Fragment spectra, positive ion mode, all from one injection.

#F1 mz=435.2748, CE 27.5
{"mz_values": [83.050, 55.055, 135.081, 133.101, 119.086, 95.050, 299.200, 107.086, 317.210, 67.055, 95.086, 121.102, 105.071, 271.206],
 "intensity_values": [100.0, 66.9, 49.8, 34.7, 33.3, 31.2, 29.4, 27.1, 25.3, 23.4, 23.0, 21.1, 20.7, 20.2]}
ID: C25H39O6+; most likely C25H38O6 as [M+H]+. No structure assigned.
Peak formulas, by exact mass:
55.055 C4H7+
67.055 C5H7+
83.050 C5H7O+
95.050 C6H7O+
95.086 C7H11+
105.071 C8H9+
107.086 C8H11+
119.086 C9H11+
121.102 C9H13+
133.101 C10H13+
135.081 C9H11O+
271.206 C19H27O+

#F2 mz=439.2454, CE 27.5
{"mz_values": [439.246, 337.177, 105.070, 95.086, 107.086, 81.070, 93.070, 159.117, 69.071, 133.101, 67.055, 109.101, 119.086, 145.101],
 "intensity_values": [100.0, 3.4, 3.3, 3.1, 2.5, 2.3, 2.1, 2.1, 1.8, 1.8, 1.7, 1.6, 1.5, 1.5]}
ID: Small ions: 159.117 C12H15+, 145.101 C11H13+, 133.101 C10H13+, 119.086 C9H11+, 109.101 C8H13+, 107.086 C8H11+, 105.070 C8H9+, 95.086 C7H11+, 93.070 C7H9+, 81.070 C6H9+, 69.071 C5H9+, 67.055 C5H7+.

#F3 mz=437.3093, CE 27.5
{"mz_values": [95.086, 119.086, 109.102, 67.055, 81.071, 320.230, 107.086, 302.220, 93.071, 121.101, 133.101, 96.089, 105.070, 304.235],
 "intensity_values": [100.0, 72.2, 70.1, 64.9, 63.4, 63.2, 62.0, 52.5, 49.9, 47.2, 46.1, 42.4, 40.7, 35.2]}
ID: Small ions: 133.101 C10H13+, 121.101 C9H13+, 119.086 C9H11+, 109.102 C8H13+, 107.086 C8H11+, 105.070 C8H9+, 95.086 C7H11+, 93.071 C7H9+, 81.071 C6H9+.

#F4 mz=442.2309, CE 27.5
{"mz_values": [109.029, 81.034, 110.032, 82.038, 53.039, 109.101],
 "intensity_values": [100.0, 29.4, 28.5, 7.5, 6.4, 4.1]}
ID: Small ions: 109.029 C6H5O2+, 81.034 C5H5O+.

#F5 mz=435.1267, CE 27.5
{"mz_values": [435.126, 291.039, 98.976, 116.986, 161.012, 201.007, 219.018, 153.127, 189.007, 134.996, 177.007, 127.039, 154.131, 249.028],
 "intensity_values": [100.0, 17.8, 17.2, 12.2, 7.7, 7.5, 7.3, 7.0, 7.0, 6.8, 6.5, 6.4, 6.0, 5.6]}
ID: Small ions: 153.127 C10H17O+.

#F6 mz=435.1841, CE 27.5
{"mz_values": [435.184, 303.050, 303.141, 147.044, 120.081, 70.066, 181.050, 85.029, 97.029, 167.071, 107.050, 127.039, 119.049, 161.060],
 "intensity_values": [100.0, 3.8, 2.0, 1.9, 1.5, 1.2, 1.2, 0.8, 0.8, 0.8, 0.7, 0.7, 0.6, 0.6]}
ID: Small ions: 127.039 C6H7O3+, 120.081 C8H10N+, 97.029 C5H5O2+, 85.029 C4H5O2+, 70.066 C4H8N+. Possible markers: 120.081 (phenylalanine immonium), 70.066 (proline immonium).

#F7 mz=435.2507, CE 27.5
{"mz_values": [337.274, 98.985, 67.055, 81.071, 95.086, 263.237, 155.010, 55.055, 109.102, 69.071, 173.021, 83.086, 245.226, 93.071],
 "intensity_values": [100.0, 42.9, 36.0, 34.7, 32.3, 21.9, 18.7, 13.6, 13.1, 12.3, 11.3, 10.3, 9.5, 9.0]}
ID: Tentatively the lipid LPA 18:2 (C21H39O7P, [M+H]+).
Peak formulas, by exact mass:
55.055 C4H7+
67.055 C5H7+
69.071 C5H9+
81.071 C6H9+
83.086 C6H11+
93.071 C7H9+
95.086 C7H11+
98.985 H4O4P+
109.102 C8H13+
155.010 C3H8O5P+
173.021 C3H10O6P+
245.226 C18H29+
263.237 C18H31O+
337.274 C21H37O3+ (loss of H3PO4)

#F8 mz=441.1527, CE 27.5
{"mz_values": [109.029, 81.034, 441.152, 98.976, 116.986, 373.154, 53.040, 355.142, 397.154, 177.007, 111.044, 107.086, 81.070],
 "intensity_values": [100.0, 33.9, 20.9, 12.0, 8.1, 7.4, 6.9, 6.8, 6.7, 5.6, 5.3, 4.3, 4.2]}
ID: Small ions: 111.044 C6H7O2+, 109.029 C6H5O2+, 81.034 C5H5O+.

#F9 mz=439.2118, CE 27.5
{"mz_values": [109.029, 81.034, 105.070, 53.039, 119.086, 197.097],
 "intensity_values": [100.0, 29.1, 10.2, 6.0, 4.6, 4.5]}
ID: Best ion formula, uncertain: C26H31O6+.
Peak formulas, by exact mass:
53.039 C4H5+
81.034 C5H5O+
105.070 C8H9+
109.029 C6H5O2+
119.086 C9H11+
197.097 C14H13O+
Structure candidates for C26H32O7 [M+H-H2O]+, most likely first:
0.12 CC(=O)OC1C(c2ccc(=O)oc2)C2(C)CCC3C(CCC4CC(O)CCC43C=O)C23OC13
0.88 something else

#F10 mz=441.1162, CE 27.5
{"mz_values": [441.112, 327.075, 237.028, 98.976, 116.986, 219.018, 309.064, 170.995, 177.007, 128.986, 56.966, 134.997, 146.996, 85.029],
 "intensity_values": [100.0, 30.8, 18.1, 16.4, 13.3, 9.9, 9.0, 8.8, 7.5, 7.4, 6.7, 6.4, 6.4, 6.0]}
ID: Small ions: 85.029 C4H5O2+.

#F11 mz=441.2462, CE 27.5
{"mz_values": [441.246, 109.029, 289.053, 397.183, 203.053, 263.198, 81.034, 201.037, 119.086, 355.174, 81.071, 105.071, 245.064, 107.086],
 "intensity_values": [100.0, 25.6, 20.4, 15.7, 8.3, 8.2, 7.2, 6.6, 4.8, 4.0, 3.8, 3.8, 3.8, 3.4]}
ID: Best ion formula, uncertain: C21H38NaO8+.
Peak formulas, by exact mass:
81.034 C5H5O+
81.071 C6H9+
105.071 C8H9+
107.086 C8H11+
109.029 C6H5O2+
119.086 C9H11+
201.037 C6H10NaO6+
203.053 C6H12NaO6+
245.064 C8H14NaO7+
263.198 C15H28NaO2+
355.174 C16H28NaO7+ (loss of C5H10O)
397.183 C18H30NaO8+ (loss of C3H8)
441.246 precursor

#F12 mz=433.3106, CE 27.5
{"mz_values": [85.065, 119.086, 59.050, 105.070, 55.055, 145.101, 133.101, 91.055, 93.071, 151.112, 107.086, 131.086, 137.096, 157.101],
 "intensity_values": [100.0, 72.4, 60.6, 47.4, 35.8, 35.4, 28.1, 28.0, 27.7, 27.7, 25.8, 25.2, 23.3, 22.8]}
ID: Best ion formula, uncertain: C30H41O2+. Class: Prenol lipids.
Peak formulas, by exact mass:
55.055 C4H7+
59.050 C3H7O+
85.065 C5H9O+
91.055 C7H7+
93.071 C7H9+
105.070 C8H9+
107.086 C8H11+
119.086 C9H11+
131.086 C10H11+
133.101 C10H13+
137.096 C9H13O+
145.101 C11H13+
151.112 C10H15O+
157.101 C12H13+
Structure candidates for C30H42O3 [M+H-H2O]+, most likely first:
0.06 CC(C=CC=C(C)C=CC1=C(C)CC(O)CC1(C)C)=CC=CC=C(C)C=CC(=O)C(C)(C)O
0.05 CC(C=CC=C(C)C=CC12OC1(C)CC(O)CC2(C)C)=CC=CC=C(C)C=CC=C(C)CO (in silico)
0.89 something else

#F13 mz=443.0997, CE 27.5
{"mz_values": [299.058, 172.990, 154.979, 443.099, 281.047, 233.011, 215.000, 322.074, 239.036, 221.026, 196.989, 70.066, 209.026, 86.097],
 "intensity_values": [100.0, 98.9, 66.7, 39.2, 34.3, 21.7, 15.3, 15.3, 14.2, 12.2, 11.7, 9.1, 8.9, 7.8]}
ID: Probably not a sample metabolite as such: iron adduct ion, FeC18H27O9+.

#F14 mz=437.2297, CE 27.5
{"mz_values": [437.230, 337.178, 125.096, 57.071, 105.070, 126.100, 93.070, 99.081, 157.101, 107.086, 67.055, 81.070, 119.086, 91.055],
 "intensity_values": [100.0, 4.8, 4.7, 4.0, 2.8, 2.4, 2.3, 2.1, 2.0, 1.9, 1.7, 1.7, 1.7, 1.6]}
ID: Best ion formula, uncertain: C25H34NaO5+.
Peak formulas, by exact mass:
57.071 C4H9+
67.055 C5H7+
81.070 C6H9+
91.055 C7H7+
93.070 C7H9+
99.081 C6H11O+
105.070 C8H9+
107.086 C8H11+
119.086 C9H11+
125.096 C8H13O+
157.101 C12H13+
337.178 C20H26NaO3+
437.230 precursor

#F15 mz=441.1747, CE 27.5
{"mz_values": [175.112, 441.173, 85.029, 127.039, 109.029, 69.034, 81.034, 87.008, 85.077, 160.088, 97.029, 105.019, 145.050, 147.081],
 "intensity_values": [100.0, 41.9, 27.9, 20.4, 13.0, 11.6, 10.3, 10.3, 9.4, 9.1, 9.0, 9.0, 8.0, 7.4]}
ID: Small ions: 127.039 C6H7O3+, 109.029 C6H5O2+, 105.019 C3H5O4+, 97.029 C5H5O2+, 87.008 C3H3O3+, 85.077 C4H9N2+, 85.029 C4H5O2+, 81.034 C5H5O+. Formula candidates: C21H29O10+ (score 0.28, explains 87%).

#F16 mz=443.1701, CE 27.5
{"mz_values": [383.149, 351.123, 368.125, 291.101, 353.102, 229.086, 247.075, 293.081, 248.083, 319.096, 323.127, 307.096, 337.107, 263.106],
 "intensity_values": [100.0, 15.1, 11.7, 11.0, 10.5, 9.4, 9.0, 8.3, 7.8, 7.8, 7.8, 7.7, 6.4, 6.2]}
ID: C24H27O8+; most likely C24H26O8 as [M+H]+. No structure assigned.
Peak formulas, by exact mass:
229.086 C14H13O3+
247.075 C17H11O2+
263.106 C18H15O2+
293.081 C18H13O4+
351.123 C21H19O5+ (loss of C3H8O3)
353.102 C20H17O6+ (loss of C4H10O2)
368.125 C21H20O6+•
383.149 C22H23O6+ (loss of C2H4O2)

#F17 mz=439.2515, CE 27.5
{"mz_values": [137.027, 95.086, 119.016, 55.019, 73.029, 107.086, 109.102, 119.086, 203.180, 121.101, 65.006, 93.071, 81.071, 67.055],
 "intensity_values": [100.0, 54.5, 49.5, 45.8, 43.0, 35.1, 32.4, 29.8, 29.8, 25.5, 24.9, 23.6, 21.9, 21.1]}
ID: Formula candidates: C24H39O5S+ (score 0.64, explains 79%). Assuming C24H39O5S+: fragment formulas: 203.180 C15H23+, 137.027 C4H9O3S+, 121.101 C9H13+, 119.086 C9H11+, 119.016 C4H7O2S+, 109.102 C8H13+, 107.086 C8H11+, 95.086 C7H11+, 93.071 C7H9+, 81.071 C6H9+, 73.029 C3H5O2+, 67.055 C5H7+, 65.006 CH5OS+, 55.019 C3H3O+.

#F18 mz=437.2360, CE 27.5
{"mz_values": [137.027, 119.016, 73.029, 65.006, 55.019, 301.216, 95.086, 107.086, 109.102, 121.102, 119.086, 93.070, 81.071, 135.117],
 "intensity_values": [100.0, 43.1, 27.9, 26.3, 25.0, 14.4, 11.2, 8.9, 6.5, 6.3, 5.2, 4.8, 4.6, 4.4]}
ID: Small ions: 121.102 C9H13+, 119.086 C9H11+, 109.102 C8H13+, 107.086 C8H11+, 95.086 C7H11+. Formula candidates: C24H37O5S+ (score 0.49, explains 74%).

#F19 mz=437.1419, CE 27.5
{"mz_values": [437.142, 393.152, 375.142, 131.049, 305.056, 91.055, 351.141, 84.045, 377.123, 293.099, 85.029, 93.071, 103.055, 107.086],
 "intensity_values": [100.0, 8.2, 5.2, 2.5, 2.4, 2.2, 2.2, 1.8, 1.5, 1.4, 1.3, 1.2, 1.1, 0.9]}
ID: Best ion formula, uncertain: C19H26NaO10+.
Peak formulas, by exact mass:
85.029 C4H5O2+
91.055 C7H7+
93.071 C7H9+
103.055 C8H7+
107.086 C8H11+
131.049 C9H7O+
293.099 C13H18NaO6+
351.141 C16H24NaO7+ (loss of C3H2O3)
375.142 C18H24NaO7+ (loss of CH2O3)
377.123 C17H22NaO8+ (loss of C2H4O2)
393.152 C18H26NaO8+ (loss of CO2)
437.142 precursor

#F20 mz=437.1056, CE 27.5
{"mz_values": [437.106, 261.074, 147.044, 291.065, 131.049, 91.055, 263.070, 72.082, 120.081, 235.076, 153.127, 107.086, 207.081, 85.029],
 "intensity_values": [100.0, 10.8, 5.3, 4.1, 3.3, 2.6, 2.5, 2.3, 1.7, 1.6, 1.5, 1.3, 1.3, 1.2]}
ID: Losses from the precursor: C6H8O6 to 261.074. Small ions: 153.127 C10H17O+, 120.081 C8H10N+, 107.086 C8H11+, 91.055 C7H7+, 85.029 C4H5O2+. Possible markers: 120.081 (phenylalanine immonium), 91.055 (benzyl or tropylium). Formula candidates: C16H25N2O8S2+ (score 0.09, explains 88%).

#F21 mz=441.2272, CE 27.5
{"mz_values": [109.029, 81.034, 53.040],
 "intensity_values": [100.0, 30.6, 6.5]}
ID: Formula candidates: C26H33O6+ (score 0.90, explains 91%). Assuming C26H33O6+: main product ions: 109.029 C6H5O2+, 81.034 C5H5O+, 53.040 C4H5+.

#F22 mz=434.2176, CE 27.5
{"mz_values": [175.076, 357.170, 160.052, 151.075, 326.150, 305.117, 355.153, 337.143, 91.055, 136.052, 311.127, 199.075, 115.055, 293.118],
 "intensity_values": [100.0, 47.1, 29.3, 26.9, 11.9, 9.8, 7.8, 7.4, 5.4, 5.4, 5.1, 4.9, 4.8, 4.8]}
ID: Best ion formula, uncertain: C23H32NO7+.
Peak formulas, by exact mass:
91.055 C7H7+
115.055 C9H7+
151.075 C9H11O2+
160.052 C10H8O2+•
175.076 C11H11O2+
199.075 C13H11O2+
337.143 C21H21O4+ (loss of C2H11NO3)
357.170 C21H25O5+ (loss of C2H7NO2)

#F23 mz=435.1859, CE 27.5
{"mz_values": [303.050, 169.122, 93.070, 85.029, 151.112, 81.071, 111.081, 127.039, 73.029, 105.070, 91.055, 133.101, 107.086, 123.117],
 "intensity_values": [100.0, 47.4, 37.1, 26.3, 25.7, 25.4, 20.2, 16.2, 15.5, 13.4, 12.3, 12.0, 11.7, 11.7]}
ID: C19H31O11+; most likely C19H30O11 as [M+H]+. No structure assigned.
Peak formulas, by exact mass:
73.029 C3H5O2+
81.071 C6H9+
85.029 C4H5O2+
91.055 C7H7+
93.070 C7H9+
105.070 C8H9+
107.086 C8H11+
111.081 C7H11O+
123.117 C9H15+
127.039 C6H7O3+
133.101 C10H13+
151.112 C10H15O+
169.122 C10H17O2+

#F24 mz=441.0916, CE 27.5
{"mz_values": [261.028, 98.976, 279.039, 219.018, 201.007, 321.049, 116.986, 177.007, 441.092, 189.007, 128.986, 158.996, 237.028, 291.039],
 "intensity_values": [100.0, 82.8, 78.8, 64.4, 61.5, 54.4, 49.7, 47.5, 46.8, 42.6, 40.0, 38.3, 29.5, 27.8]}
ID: Reads as metal adduct ion.

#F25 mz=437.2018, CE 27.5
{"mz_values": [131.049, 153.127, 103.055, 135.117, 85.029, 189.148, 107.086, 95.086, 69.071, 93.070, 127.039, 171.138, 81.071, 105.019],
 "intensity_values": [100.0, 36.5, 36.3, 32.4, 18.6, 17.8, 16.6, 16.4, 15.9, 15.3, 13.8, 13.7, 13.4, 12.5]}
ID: Best ion formula, uncertain: C19H33O11+.
Peak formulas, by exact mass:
69.071 C5H9+
81.071 C6H9+
85.029 C4H5O2+
93.070 C7H9+
95.086 C7H11+
103.055 C8H7+
105.019 C3H5O4+
107.086 C8H11+
127.039 C6H7O3+
131.049 C9H7O+
135.117 C10H15+
153.127 C10H17O+
171.138 C10H19O2+
189.148 C10H21O3+

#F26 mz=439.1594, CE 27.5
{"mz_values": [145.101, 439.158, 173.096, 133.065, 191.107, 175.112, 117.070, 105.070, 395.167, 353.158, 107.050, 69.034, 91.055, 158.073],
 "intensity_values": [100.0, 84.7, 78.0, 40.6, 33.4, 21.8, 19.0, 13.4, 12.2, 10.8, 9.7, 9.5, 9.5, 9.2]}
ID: Formula candidates: C21H27O10+ (score 0.89, explains 88%). The first would be C21H26O10 as [M+H]+. Assuming C21H27O10+: fragments: 191.107 C12H15O2+, 175.112 C12H15O+, 173.096 C12H13O+, 145.101 C11H13+, 133.065 C9H9O+, 117.070 C9H9+, 107.050 C7H7O+, 105.070 C8H9+, 91.055 C7H7+, 69.034 C4H5O+.

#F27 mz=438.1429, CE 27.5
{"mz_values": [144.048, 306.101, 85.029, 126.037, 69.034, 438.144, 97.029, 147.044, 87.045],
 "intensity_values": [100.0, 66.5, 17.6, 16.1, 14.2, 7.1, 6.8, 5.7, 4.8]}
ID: Losses from the precursor: C5H8O4 to 306.101. Small ions: 97.029 C5H5O2+, 85.029 C4H5O2+.

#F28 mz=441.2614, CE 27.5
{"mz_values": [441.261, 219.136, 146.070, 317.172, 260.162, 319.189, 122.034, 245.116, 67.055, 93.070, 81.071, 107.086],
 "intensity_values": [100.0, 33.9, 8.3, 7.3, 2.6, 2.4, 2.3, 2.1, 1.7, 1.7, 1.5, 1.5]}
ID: Best ion formula, uncertain: C25H38NaO5+.
Peak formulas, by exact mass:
67.055 C5H7+
81.071 C6H9+
93.070 C7H9+
107.086 C8H11+
219.136 C12H20NaO2+
245.116 C13H18NaO3+
317.172 C17H26NaO4+
319.189 C17H28NaO4+
441.261 precursor

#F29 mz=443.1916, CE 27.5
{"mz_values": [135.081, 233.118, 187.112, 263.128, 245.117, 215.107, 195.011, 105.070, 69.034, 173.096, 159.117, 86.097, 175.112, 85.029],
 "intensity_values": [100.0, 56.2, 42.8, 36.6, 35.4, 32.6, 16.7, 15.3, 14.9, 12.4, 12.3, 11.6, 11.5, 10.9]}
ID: Losses from the precursor: C6H12O6 to 263.128. Small ions: 159.117 C12H15+, 135.081 C9H11O+, 105.070 C8H9+, 86.097 C5H12N+, 85.029 C4H5O2+, 69.034 C4H5O+.

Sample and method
Source given for the study: Solidago canadensis
MS platform: Q Exactive
Study: Reference metabolome of Solidago canadensis, several tissues, redundant spectra removed
